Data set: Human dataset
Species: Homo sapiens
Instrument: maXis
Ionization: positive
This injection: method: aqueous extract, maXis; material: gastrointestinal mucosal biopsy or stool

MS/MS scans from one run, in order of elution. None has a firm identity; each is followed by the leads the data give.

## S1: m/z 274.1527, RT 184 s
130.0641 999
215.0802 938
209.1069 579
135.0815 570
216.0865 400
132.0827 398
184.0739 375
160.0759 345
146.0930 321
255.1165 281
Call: Losses from the precursor: C3H9N to 215.0802. Low-mass fragments fit 135.0815 C9H11O+. No confident formula. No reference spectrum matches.

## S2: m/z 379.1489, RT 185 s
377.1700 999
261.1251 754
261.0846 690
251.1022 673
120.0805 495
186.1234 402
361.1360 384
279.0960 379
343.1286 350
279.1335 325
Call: Losses from the precursor: 2 H2O to 343.1286. Low-mass fragments fit 120.0805 C8H10N+. No confident formula. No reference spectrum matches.

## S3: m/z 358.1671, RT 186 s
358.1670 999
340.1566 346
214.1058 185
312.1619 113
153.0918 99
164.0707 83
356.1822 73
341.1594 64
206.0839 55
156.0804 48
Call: Losses from the precursor: H2O to 340.1566, CH2O2 to 312.1619. Low-mass fragments fit 156.0804 C11H10N+. Candidate ion formulas, none certain: C17H28NO5S+, score 0.41. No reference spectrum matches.
